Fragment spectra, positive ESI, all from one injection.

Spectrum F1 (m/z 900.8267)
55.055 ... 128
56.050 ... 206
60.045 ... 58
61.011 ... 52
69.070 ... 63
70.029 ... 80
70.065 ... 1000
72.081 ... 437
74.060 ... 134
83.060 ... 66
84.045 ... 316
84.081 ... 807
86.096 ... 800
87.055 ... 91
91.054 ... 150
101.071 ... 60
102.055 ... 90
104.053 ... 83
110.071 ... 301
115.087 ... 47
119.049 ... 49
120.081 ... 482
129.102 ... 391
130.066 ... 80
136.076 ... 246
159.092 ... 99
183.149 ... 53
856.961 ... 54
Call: Low-mass fragments fit 159.092 C10H11N2+, 136.076 C8H10NO+, 130.066 C9H8N+, 129.102 C6H13N2O+, 120.081 C8H10N+, 110.071 C5H8N3+, 102.055 C4H8NO2+, 101.071 C4H9N2O+, 91.054 C7H7+, 87.055 C3H7N2O+, 86.096 C5H12N+, 84.081 C5H10N+, 84.045 C4H6NO+, 83.060 C4H7N2+, 74.060 C3H8NO+, 72.081 C4H10N+, 70.065 C4H8N+, 70.029 C3H4NO+, 69.070 C5H9+, 60.045 C2H6NO+, 56.050 C3H6N+, 55.055 C4H7+. No formula scored well. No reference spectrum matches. tR 5.3 min.

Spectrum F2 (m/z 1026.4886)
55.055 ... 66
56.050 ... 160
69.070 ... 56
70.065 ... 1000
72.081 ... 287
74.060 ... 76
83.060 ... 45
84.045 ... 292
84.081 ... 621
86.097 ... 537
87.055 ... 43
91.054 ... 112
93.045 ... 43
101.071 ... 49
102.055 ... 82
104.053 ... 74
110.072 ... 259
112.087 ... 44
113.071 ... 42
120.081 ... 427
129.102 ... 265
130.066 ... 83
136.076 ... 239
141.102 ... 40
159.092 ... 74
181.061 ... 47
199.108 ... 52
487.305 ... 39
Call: Low-mass fragments fit 159.092 C10H11N2+, 136.076 C8H10NO+, 130.066 C9H8N+, 129.102 C6H13N2O+, 120.081 C8H10N+, 110.072 C5H8N3+, 102.055 C4H8NO2+, 91.054 C7H7+, 86.097 C5H12N+, 84.081 C5H10N+, 84.045 C4H6NO+, 74.060 C3H8NO+, 72.081 C4H10N+, 70.065 C4H8N+, 69.070 C5H9+, 56.050 C3H6N+, 55.055 C4H7+. No formula scored well. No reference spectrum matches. tR 5.3 min.

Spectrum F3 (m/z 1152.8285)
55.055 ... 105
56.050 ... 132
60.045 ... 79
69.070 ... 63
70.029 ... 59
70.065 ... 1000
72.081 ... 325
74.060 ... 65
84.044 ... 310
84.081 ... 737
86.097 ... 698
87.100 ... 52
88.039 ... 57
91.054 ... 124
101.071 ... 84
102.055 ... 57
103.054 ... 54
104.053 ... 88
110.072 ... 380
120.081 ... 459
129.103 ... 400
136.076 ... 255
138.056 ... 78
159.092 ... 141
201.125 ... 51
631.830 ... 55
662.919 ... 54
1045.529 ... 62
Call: Low-mass fragments fit 159.092 C10H11N2+, 138.056 C7H8NO2+, 136.076 C8H10NO+, 129.103 C6H13N2O+, 120.081 C8H10N+, 110.072 C5H8N3+, 103.054 C8H7+, 102.055 C4H8NO2+, 101.071 C4H9N2O+, 91.054 C7H7+, 88.039 C3H6NO2+, 86.097 C5H12N+, 84.081 C5H10N+, 84.044 C4H6NO+, 74.060 C3H8NO+, 72.081 C4H10N+, 70.065 C4H8N+, 70.029 C3H4NO+, 69.070 C5H9+, 60.045 C2H6NO+, 56.050 C3H6N+, 55.055 C4H7+. No formula scored well. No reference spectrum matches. tR 5.3 min.

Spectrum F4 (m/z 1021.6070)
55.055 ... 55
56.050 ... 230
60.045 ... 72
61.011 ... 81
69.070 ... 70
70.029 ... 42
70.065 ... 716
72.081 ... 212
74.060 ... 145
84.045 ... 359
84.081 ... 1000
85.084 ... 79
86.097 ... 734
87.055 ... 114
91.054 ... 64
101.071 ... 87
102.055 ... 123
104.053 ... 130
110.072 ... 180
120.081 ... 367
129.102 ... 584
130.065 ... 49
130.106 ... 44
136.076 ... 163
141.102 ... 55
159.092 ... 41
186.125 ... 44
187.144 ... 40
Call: Low-mass fragments fit 136.076 C8H10NO+, 129.102 C6H13N2O+, 120.081 C8H10N+, 110.072 C5H8N3+, 102.055 C4H8NO2+, 101.071 C4H9N2O+, 91.054 C7H7+, 87.055 C3H7N2O+, 86.097 C5H12N+, 84.081 C5H10N+, 84.045 C4H6NO+, 74.060 C3H8NO+, 72.081 C4H10N+, 70.065 C4H8N+, 69.070 C5H9+, 60.045 C2H6NO+, 56.050 C3H6N+, 55.055 C4H7+. No formula scored well. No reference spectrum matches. tR 5.3 min.

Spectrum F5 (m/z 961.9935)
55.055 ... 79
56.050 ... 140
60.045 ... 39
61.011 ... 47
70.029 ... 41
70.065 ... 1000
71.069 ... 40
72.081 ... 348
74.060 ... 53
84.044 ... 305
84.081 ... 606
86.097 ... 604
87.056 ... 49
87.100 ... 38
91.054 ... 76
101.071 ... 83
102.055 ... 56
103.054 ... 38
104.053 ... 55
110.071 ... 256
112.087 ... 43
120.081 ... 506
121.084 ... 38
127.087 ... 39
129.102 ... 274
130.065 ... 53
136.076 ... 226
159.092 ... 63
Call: Low-mass fragments fit 159.092 C10H11N2+, 136.076 C8H10NO+, 130.065 C9H8N+, 129.102 C6H13N2O+, 120.081 C8H10N+, 110.071 C5H8N3+, 102.055 C4H8NO2+, 101.071 C4H9N2O+, 91.054 C7H7+, 86.097 C5H12N+, 84.081 C5H10N+, 84.044 C4H6NO+, 74.060 C3H8NO+, 72.081 C4H10N+, 70.065 C4H8N+, 56.050 C3H6N+, 55.055 C4H7+. No formula scored well. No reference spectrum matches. tR 5.3 min.

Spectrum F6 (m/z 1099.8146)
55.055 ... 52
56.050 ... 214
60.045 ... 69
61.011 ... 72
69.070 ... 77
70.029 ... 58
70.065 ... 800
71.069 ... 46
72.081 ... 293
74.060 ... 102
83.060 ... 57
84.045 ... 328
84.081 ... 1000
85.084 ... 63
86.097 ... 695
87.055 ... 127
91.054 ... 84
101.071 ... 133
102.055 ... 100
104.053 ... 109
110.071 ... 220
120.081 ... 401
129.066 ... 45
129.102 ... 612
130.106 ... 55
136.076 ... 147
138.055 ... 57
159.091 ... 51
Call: Low-mass fragments fit 159.091 C10H11N2+, 138.055 C7H8NO2+, 136.076 C8H10NO+, 129.102 C6H13N2O+, 120.081 C8H10N+, 110.071 C5H8N3+, 102.055 C4H8NO2+, 101.071 C4H9N2O+, 91.054 C7H7+, 87.055 C3H7N2O+, 86.097 C5H12N+, 84.081 C5H10N+, 84.045 C4H6NO+, 83.060 C4H7N2+, 74.060 C3H8NO+, 72.081 C4H10N+, 70.065 C4H8N+, 70.029 C3H4NO+, 69.070 C5H9+, 60.045 C2H6NO+, 56.050 C3H6N+, 55.055 C4H7+. No formula scored well. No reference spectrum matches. tR 5.3 min.

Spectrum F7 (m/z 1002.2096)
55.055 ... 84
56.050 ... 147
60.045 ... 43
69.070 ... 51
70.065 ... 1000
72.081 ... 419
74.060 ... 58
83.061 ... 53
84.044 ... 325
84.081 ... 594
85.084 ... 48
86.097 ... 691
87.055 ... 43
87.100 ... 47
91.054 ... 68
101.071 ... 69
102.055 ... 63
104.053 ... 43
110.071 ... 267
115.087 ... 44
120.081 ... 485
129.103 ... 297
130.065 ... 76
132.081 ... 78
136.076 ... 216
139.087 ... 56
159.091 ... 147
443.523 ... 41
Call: Low-mass fragments fit 159.091 C10H11N2+, 139.087 C7H11N2O+, 136.076 C8H10NO+, 132.081 C9H10N+, 130.065 C9H8N+, 129.103 C6H13N2O+, 120.081 C8H10N+, 110.071 C5H8N3+, 102.055 C4H8NO2+, 101.071 C4H9N2O+, 91.054 C7H7+, 86.097 C5H12N+, 84.081 C5H10N+, 84.044 C4H6NO+, 83.061 C4H7N2+, 74.060 C3H8NO+, 72.081 C4H10N+, 70.065 C4H8N+, 69.070 C5H9+, 56.050 C3H6N+, 55.055 C4H7+. No formula scored well. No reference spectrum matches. tR 5.3 min.

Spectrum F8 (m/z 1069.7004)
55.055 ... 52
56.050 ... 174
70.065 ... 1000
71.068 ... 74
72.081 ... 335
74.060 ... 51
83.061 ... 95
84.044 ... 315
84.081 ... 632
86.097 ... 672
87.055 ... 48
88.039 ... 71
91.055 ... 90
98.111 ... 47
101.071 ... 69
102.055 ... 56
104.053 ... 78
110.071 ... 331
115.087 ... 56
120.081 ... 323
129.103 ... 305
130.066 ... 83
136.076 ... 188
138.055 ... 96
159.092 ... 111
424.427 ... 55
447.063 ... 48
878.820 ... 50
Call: Low-mass fragments fit 159.092 C10H11N2+, 138.055 C7H8NO2+, 136.076 C8H10NO+, 130.066 C9H8N+, 129.103 C6H13N2O+, 120.081 C8H10N+, 115.087 C5H11N2O+, 110.071 C5H8N3+, 102.055 C4H8NO2+, 101.071 C4H9N2O+, 91.055 C7H7+, 88.039 C3H6NO2+, 86.097 C5H12N+, 84.081 C5H10N+, 84.044 C4H6NO+, 83.061 C4H7N2+, 74.060 C3H8NO+, 72.081 C4H10N+, 70.065 C4H8N+, 56.050 C3H6N+, 55.055 C4H7+. No formula scored well. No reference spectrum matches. tR 5.3 min.

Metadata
Species: Mus musculus
Mass spectrometer: Q Exactive
Method: Q Exactive
Material: feces
Strain: C57BL/6J
Title: Hyperglycemic Gut Antibiotic Resilience
MassIVE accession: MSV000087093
